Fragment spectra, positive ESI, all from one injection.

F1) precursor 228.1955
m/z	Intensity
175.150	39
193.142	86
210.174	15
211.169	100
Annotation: Best ion formula, uncertain: C13H26NO2+. This scan alone may not settle the call. Retention 10.4 min.

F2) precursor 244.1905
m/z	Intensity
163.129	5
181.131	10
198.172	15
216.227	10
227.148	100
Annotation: Best ion formula, uncertain: C13H26NO3+. Much of the strong signal is not assigned to this ion. Retention 10.5 min.

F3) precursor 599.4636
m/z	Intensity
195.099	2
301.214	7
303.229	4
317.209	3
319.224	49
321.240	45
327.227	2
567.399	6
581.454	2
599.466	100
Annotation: Likely formula C36H64O5 ([M+Na]+, ion C36H64NaO5+). Retention 10.6 min.
Annotated peaks: 301.214: C18H30NaO2+; 303.229: C18H32NaO2+; 317.209: C18H30NaO3+; 319.224: C18H32NaO3+; 321.240: C18H34NaO3+; 581.454: C36H62NaO4+ (H2O lost); 599.466: C36H64NaO5+ (precursor)

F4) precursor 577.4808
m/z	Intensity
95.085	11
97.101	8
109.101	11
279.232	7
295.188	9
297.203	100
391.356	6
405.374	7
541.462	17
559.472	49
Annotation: Likely formula C36H64O5 ([M+H]+, ion C36H65O5+). Retention 10.6 min.

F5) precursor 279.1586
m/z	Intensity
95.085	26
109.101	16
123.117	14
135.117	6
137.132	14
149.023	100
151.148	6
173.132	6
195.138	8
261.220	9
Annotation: Likely formula C16H22O4 ([M+H]+, ion C16H23O4+). Retention 10.6 min.
Annotated peaks: 95.085: C7H11+ (C9H12O4 lost); 109.101: C8H13+ (C8H10O4 lost); 123.117: C9H15+ (C7H8O4 lost); 135.117: C10H15+ (C6H8O4 lost); 137.132: C10H17+ (C6H6O4 lost); 149.023: C8H5O3+ (C8H18O lost); 151.148: C11H19+ (C5H4O4 lost); 173.132: C13H17+ (C3H6O4 lost); 195.138: C12H19O2+ (C4H4O2 lost)
Chance of each structure for C16H22O4 [M+H]+: Dibutyl phthalate, CCCCOC(=O)c1ccccc1C(=O)OCCCC (0.30); Diisobutyl phthalate, CC(C)COC(=O)c1ccccc1C(=O)OCC(C)C (0.10); MEHP, CCCCC(CC)COC(=O)c1ccccc1C(=O)O (0.04); other (0.56)

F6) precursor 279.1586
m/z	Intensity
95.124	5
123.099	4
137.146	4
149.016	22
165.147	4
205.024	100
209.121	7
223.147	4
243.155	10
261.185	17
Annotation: The ion is C16H23O4+. This scan alone may not settle the call. Much of the strong signal is not assigned to this ion. Retention 10.6 min.

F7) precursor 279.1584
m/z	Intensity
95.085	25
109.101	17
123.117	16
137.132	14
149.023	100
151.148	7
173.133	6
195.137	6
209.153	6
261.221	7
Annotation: Likely formula C16H22O4 ([M+H]+, ion C16H23O4+). Retention 10.8 min.
Annotated peaks: 95.085: C7H11+ (C9H12O4 lost); 109.101: C8H13+ (C8H10O4 lost); 123.117: C9H15+ (C7H8O4 lost); 137.132: C10H17+ (C6H6O4 lost); 149.023: C8H5O3+ (C8H18O lost); 151.148: C11H19+ (C5H4O4 lost); 173.133: C13H17+ (C3H6O4 lost); 195.137: C12H19O2+ (C4H4O2 lost); 209.153: C13H21O2+ (C3H2O2 lost)
Chance of each structure for C16H22O4 [M+H]+: Dibutyl phthalate, CCCCOC(=O)c1ccccc1C(=O)OCCCC (0.30); Diisobutyl phthalate, CC(C)COC(=O)c1ccccc1C(=O)OCC(C)C (0.07); MEHP, CCCCC(CC)COC(=O)c1ccccc1C(=O)O (0.05); other (0.58)

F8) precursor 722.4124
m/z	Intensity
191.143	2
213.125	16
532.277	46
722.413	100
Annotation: Tentatively Antioxidant TH-1790, Cc1cc(C(C)(C)C)c(O)c(C)c1Cn1c(=O)n(Cc2c(C)cc(C(C)(C)C)c(O)c2C)c(=O)n(Cc2c(C)cc(C(C)(C)C)c(O)c2C)c1=O (C42H57N3O6, [M+Na]+). Class: Benzene and substituted derivatives. Retention 10.8 min.
Annotated peaks: 191.143: C13H19O+; 213.125: C13H18NaO+; 532.277: C29H39N3NaO5+ (C13H18O lost); 722.413: C42H57N3NaO6+ (precursor)
Chance of each structure for C42H57N3O6 [M+Na]+: Antioxidant TH-1790, Cc1cc(C(C)(C)C)c(O)c(C)c1Cn1c(=O)n(Cc2c(C)cc(C(C)(C)C)c(O)c2C)c(=O)n(Cc2c(C)cc(C(C)(C)C)c(O)c2C)c1=O (0.57); CCc1cc(Cn2c(=O)n(Cc3cc(CC)c(O)c(C(C)(C)C)c3)c(=O)n(Cc3cc(CC)c(O)c(C(C)(C)C)c3)c2=O)cc(C(C)(C)C)c1O (0.04); CC(C)c1cc(Cn2c(=O)n(Cc3cc(C(C)C)c(O)c(C(C)C)c3)c(=O)n(Cc3cc(C(C)C)c(O)c(C(C)C)c3)c2=O)cc(C(C)C)c1O (0.04); other (0.35)

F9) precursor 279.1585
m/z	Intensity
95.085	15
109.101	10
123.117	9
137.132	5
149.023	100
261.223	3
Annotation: Tentatively Dibutyl phthalate, CCCCOC(=O)c1ccccc1C(=O)OCCCC or a related isomer (C16H22O4, [M+H]+). Retention 10.9 min.
Annotated peaks: 95.085: C7H11+ (C9H12O4 lost); 109.101: C8H13+ (C8H10O4 lost); 123.117: C9H15+ (C7H8O4 lost); 137.132: C10H17+ (C6H6O4 lost); 149.023: C8H5O3+ (C8H18O lost)
Chance of each structure for C16H22O4 [M+H]+: Dibutyl phthalate, CCCCOC(=O)c1ccccc1C(=O)OCCCC (0.50); Diisobutyl phthalate, CC(C)COC(=O)c1ccccc1C(=O)OCC(C)C (0.07); MEHP, CCCCC(CC)COC(=O)c1ccccc1C(=O)O (0.05); other (0.38)

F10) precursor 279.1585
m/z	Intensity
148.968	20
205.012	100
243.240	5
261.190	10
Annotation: The ion is C16H23O4+. This scan alone may not settle the call. Much of the strong signal is not assigned to this ion. Retention 10.9 min.

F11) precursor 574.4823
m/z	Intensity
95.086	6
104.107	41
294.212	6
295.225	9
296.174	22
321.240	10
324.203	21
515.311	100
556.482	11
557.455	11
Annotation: Fragments with one fitting formula: 104.107 C5H14NO+, 95.086 C7H11+. Possible markers: 104.107 (choline). No confident formula. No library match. Retention 11.1 min.

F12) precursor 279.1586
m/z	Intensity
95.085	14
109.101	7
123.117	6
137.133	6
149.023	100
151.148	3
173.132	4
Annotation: Tentatively Dibutyl phthalate, CCCCOC(=O)c1ccccc1C(=O)OCCCC or a related isomer (C16H22O4, [M+H]+). Retention 11.1 min.
Annotated peaks: 95.085: C7H11+ (C9H12O4 lost); 109.101: C8H13+ (C8H10O4 lost); 123.117: C9H15+ (C7H8O4 lost); 137.133: C10H17+ (C6H6O4 lost); 149.023: C8H5O3+ (C8H18O lost); 173.132: C13H17+ (C3H6O4 lost)
Chance of each structure for C16H22O4 [M+H]+: Dibutyl phthalate, CCCCOC(=O)c1ccccc1C(=O)OCCCC (0.50); Diisobutyl phthalate, CC(C)COC(=O)c1ccccc1C(=O)OCC(C)C (0.07); MEHP, CCCCC(CC)COC(=O)c1ccccc1C(=O)O (0.05); other (0.38)

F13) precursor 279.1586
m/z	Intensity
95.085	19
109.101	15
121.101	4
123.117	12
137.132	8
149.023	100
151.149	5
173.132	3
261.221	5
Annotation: Likely formula C16H22O4 ([M+H]+, ion C16H23O4+). Retention 11.3 min.
Annotated peaks: 95.085: C7H11+ (C9H12O4 lost); 109.101: C8H13+ (C8H10O4 lost); 123.117: C9H15+ (C7H8O4 lost); 137.132: C10H17+ (C6H6O4 lost); 149.023: C8H5O3+ (C8H18O lost); 151.149: C11H19+ (C5H4O4 lost)
Chance of each structure for C16H22O4 [M+H]+: Dibutyl phthalate, CCCCOC(=O)c1ccccc1C(=O)OCCCC (0.30); Diisobutyl phthalate, CC(C)COC(=O)c1ccccc1C(=O)OCC(C)C (0.07); MEHP, CCCCC(CC)COC(=O)c1ccccc1C(=O)O (0.05); other (0.58)

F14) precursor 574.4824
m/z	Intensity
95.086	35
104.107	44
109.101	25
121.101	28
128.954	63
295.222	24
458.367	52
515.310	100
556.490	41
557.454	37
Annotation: Best ion formula, uncertain: C36H64NO4+. This ion alone may not settle the call. Retention 11.4 min.

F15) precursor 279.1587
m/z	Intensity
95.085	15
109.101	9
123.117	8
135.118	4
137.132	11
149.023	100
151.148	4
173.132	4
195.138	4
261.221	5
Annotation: Likely formula C16H22O4 ([M+H]+, ion C16H23O4+). Retention 11.4 min.
Annotated peaks: 95.085: C7H11+ (C9H12O4 lost); 109.101: C8H13+ (C8H10O4 lost); 123.117: C9H15+ (C7H8O4 lost); 137.132: C10H17+ (C6H6O4 lost); 149.023: C8H5O3+ (C8H18O lost); 151.148: C11H19+ (C5H4O4 lost); 173.132: C13H17+ (C3H6O4 lost); 195.138: C12H19O2+ (C4H4O2 lost)
Chance of each structure for C16H22O4 [M+H]+: Dibutyl phthalate, CCCCOC(=O)c1ccccc1C(=O)OCCCC (0.30); Diisobutyl phthalate, CC(C)COC(=O)c1ccccc1C(=O)OCC(C)C (0.07); MEHP, CCCCC(CC)COC(=O)c1ccccc1C(=O)O (0.05); other (0.58)

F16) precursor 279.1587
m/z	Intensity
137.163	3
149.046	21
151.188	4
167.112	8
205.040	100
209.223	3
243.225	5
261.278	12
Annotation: The ion is C16H23O4+. This scan alone may not settle the call. Much of the strong signal is not assigned to this ion. Retention 11.5 min.

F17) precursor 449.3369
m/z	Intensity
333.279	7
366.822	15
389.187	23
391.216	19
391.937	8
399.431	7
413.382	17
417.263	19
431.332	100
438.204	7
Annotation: Best ion formula, uncertain: C26H45N2O4+. This scan alone may not settle the call. Retention 11.5 min.

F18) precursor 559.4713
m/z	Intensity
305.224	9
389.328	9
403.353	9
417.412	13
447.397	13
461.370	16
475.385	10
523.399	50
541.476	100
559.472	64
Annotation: Best ion formula, uncertain: C36H63O4+. This scan alone may not settle the call. Much of the strong signal is not assigned to this ion. Retention 11.6 min.

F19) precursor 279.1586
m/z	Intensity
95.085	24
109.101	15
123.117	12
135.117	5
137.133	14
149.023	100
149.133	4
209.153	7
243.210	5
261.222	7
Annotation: Likely formula C16H22O4 ([M+H]+, ion C16H23O4+). Retention 11.6 min.
Annotated peaks: 95.085: C7H11+ (C9H12O4 lost); 109.101: C8H13+ (C8H10O4 lost); 123.117: C9H15+ (C7H8O4 lost); 135.117: C10H15+ (C6H8O4 lost); 137.133: C10H17+ (C6H6O4 lost); 149.023: C8H5O3+ (C8H18O lost); 149.133: C11H17+ (C5H6O4 lost); 209.153: C13H21O2+ (C3H2O2 lost)
Chance of each structure for C16H22O4 [M+H]+: Dibutyl phthalate, CCCCOC(=O)c1ccccc1C(=O)OCCCC (0.30); Diisobutyl phthalate, CC(C)COC(=O)c1ccccc1C(=O)OCC(C)C (0.10); MEHP, CCCCC(CC)COC(=O)c1ccccc1C(=O)O (0.04); other (0.56)

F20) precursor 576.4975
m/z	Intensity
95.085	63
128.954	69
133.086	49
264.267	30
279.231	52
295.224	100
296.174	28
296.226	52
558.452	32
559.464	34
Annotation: Best ion formula, uncertain: C36H66NO4+. Retention 11.7 min.

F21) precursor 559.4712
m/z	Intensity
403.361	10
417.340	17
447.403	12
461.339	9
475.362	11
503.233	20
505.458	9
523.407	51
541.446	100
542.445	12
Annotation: Best ion formula, uncertain: C36H63O4+. This scan alone may not settle the call. Much of the strong signal is not assigned to this ion. Retention 11.7 min.

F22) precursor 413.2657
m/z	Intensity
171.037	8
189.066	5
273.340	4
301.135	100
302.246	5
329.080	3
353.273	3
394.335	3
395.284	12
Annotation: Best ion formula, uncertain: C24H38NaO4+. This scan alone may not settle the call. Retention 11.7 min.

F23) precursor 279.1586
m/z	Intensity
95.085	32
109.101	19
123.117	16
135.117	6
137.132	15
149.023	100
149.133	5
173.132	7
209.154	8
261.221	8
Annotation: Likely formula C16H22O4 ([M+H]+, ion C16H23O4+). Retention 11.8 min.
Annotated peaks: 95.085: C7H11+ (C9H12O4 lost); 109.101: C8H13+ (C8H10O4 lost); 123.117: C9H15+ (C7H8O4 lost); 135.117: C10H15+ (C6H8O4 lost); 137.132: C10H17+ (C6H6O4 lost); 149.023: C8H5O3+ (C8H18O lost); 149.133: C11H17+ (C5H6O4 lost); 173.132: C13H17+ (C3H6O4 lost); 209.154: C13H21O2+ (C3H2O2 lost)
Chance of each structure for C16H22O4 [M+H]+: Dibutyl phthalate, CCCCOC(=O)c1ccccc1C(=O)OCCCC (0.30); Diisobutyl phthalate, CC(C)COC(=O)c1ccccc1C(=O)OCC(C)C (0.10); MEHP, CCCCC(CC)COC(=O)c1ccccc1C(=O)O (0.04); other (0.56)

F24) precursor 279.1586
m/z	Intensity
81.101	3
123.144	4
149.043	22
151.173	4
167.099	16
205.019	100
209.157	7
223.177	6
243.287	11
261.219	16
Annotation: The ion is C16H23O4+. This scan alone may not settle the call. Much of the strong signal is not assigned to this ion. Retention 11.8 min.

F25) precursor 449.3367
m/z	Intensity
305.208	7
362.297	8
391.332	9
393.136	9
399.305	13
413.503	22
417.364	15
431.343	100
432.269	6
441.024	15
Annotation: Best ion formula, uncertain: C26H45N2O4+. This scan alone may not settle the call. Much of the strong signal is not assigned to this ion. Retention 11.8 min.

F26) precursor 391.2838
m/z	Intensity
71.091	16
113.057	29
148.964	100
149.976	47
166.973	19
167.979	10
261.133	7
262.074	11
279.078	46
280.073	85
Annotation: Best ion formula, uncertain: C24H39O4+. This scan alone may not settle the call. Much of the strong signal is not assigned to this ion. Retention 11.9 min.

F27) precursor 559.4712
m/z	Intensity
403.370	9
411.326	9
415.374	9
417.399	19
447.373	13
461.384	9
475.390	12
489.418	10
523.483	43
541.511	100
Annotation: Best ion formula, uncertain: C36H63O4+. This scan alone may not settle the call. Much of the strong signal is not assigned to this ion. Retention 11.9 min.

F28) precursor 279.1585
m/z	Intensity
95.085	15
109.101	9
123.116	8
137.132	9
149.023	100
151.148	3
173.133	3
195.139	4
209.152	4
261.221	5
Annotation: Likely formula C16H22O4 ([M+H]+, ion C16H23O4+). Retention 12.0 min.
Annotated peaks: 95.085: C7H11+ (C9H12O4 lost); 109.101: C8H13+ (C8H10O4 lost); 123.116: C9H15+ (C7H8O4 lost); 137.132: C10H17+ (C6H6O4 lost); 149.023: C8H5O3+ (C8H18O lost)
Chance of each structure for C16H22O4 [M+H]+: Dibutyl phthalate, CCCCOC(=O)c1ccccc1C(=O)OCCCC (0.30); Diisobutyl phthalate, CC(C)COC(=O)c1ccccc1C(=O)OCC(C)C (0.07); MEHP, CCCCC(CC)COC(=O)c1ccccc1C(=O)O (0.05); other (0.58)

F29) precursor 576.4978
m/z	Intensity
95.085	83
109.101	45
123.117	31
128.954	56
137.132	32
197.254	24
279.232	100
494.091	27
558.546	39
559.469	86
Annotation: Best ion formula, uncertain: C36H66NO4+. Retention 12.0 min.
Annotated peaks: 95.085: C7H11+; 109.101: C8H13+; 123.117: C9H15+; 137.132: C10H17+; 279.232: C18H31O2+; 559.469: C36H63O4+ (NH3 lost)

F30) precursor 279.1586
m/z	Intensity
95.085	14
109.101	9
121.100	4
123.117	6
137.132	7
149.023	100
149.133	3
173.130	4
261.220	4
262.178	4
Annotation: Likely formula C16H22O4 ([M+H]+, ion C16H23O4+). Retention 12.2 min.
Annotated peaks: 95.085: C7H11+ (C9H12O4 lost); 109.101: C8H13+ (C8H10O4 lost); 123.117: C9H15+ (C7H8O4 lost); 137.132: C10H17+ (C6H6O4 lost); 149.023: C8H5O3+ (C8H18O lost)
Chance of each structure for C16H22O4 [M+H]+: Dibutyl phthalate, CCCCOC(=O)c1ccccc1C(=O)OCCCC (0.30); Diisobutyl phthalate, CC(C)COC(=O)c1ccccc1C(=O)OCC(C)C (0.07); MEHP, CCCCC(CC)COC(=O)c1ccccc1C(=O)O (0.05); other (0.58)

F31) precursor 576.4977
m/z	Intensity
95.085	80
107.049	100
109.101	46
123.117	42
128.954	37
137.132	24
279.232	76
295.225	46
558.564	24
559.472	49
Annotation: Likely formula C36H62O4 ([M+NH4]+, ion C36H66NO4+). Retention 12.2 min.
Annotated peaks: 95.085: C7H11+; 107.049: C7H7O+; 109.101: C8H13+; 123.117: C9H15+; 137.132: C10H17+; 279.232: C18H31O2+; 559.472: C36H63O4+ (NH3 lost)
Chance of each structure for C36H62O4 [M+NH4]+: FAHFA 18:2/18:2, CCCCCC=CCC=CCCCCCCCC(=O)OC(C=CCC=CCCCCC)CCCCCCC(=O)O (0.07); CCCCCC=CCC=CCCCCCCCC(=O)OC(C=CC=CCCCCCCCC(=O)O)CCCCC (0.06); CCCCCC=CCC=CCCCCCCCC(=O)OC(CC=CCC=CCCCCCCCC(=O)O)CCC (0.06); CCCCCC=CCC=CCCCCCCCC(=O)OC(CCCCCCC=CCC=CCCCCC)C(=O)O (0.05); CCC=CCC=CCC=CCCCCCCCC(=O)OC(CC=CCCCCCCCC(=O)O)CCCCCC (in silico) (0.03); other (0.73)

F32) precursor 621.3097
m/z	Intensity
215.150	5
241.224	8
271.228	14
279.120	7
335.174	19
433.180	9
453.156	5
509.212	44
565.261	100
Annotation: The ion is C33H51O7P2+. This scan alone may not settle the call. Retention 12.3 min.

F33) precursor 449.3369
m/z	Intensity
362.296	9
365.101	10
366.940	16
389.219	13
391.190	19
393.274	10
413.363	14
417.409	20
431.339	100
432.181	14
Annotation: Best ion formula, uncertain: C26H45N2O4+. This scan alone may not settle the call. Much of the strong signal is not assigned to this ion. Retention 12.3 min.

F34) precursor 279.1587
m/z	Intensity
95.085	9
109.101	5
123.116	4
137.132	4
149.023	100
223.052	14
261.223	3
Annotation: Tentatively Dibutyl phthalate, CCCCOC(=O)c1ccccc1C(=O)OCCCC or a related isomer (C16H22O4, [M+H]+). Retention 12.3 min.
Annotated peaks: 95.085: C7H11+ (C9H12O4 lost); 109.101: C8H13+ (C8H10O4 lost); 149.023: C8H5O3+ (C8H18O lost)
Chance of each structure for C16H22O4 [M+H]+: Dibutyl phthalate, CCCCOC(=O)c1ccccc1C(=O)OCCCC (0.50); Diisobutyl phthalate, CC(C)COC(=O)c1ccccc1C(=O)OCC(C)C (0.07); MEHP, CCCCC(CC)COC(=O)c1ccccc1C(=O)O (0.05); other (0.38)

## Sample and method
Species: Homo sapiens
Acquired on: LTQ Velos ETD
Material: blood plasma
Method: LC-MS/MS lipidomics, positive mode
Clinical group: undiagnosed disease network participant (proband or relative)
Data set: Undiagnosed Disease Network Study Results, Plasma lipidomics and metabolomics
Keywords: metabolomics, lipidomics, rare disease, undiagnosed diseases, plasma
